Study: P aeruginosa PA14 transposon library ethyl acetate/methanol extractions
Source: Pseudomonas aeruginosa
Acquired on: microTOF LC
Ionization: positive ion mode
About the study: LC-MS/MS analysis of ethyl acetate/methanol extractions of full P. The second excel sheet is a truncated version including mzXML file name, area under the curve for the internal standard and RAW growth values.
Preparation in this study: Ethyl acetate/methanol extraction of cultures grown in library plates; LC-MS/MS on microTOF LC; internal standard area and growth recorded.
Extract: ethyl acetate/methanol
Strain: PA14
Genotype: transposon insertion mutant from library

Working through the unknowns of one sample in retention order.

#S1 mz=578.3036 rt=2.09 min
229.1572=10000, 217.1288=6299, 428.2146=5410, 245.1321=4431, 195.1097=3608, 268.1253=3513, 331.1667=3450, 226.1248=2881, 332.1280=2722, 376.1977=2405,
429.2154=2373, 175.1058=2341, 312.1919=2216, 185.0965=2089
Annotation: Best ion formula, uncertain: C24H44N5O11+. Another ion of the same compound would help confirm this.
Annotated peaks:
- m/z 185.0965 C13H13O+
- m/z 195.1097 C5H15N4O4+
- m/z 217.1288 C8H17N4O3+
- m/z 226.1248 C15H16NO+
- m/z 245.1321 C19H17+
- m/z 268.1253 C7H18N5O6+
- m/z 312.1919 C15H26N3O4+
- m/z 332.1280 C9H22N3O10+
- m/z 376.1977 C17H30NO8+

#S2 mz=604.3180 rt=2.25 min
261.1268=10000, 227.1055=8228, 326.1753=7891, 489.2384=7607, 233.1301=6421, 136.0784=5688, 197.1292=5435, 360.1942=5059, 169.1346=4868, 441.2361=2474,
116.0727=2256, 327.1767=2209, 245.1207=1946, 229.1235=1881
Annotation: Tentatively CC(C)C(N)C(=O)N1CCCC1C(=O)NC(Cc1ccc(O)cc1)C(=O)N1CCCC1C(=O)NC(CCC(N)=O)C(=O)O or a related isomer (C29H42N6O8, [M+H]+). What was isolated is the M+1 isotope of that ion.

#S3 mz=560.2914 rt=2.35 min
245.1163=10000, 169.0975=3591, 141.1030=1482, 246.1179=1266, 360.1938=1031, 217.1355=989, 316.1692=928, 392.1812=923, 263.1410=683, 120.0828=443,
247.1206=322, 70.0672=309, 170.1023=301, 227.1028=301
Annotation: Likely formula C24H41N5O10 ([M+H]+, ion C24H42N5O10+). This scan alone may not settle the call.
Ranked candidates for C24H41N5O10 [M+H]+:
- 0.09 CCC(C)C(NC(=O)C(CCC(=O)O)NC(=O)C(N)C(C)O)C(=O)N1CCCC1C(=O)NC(C(=O)O)C(C)O (in silico)
- 0.05 CC(C)CC(NC(=O)C(CCC(=O)O)NC(=O)C(N)C(C)O)C(=O)N1CCCC1C(=O)NC(C(=O)O)C(C)O (in silico)
- 0.86 none of these
Annotated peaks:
- m/z 141.1030 C7H13N2O+
- m/z 169.0975 C8H13N2O2+
- m/z 217.1355 C13H17N2O+
- m/z 245.1163 C15H17O3+
- m/z 316.1692 C10H26N3O8+
- m/z 392.1812 C14H26N5O8+
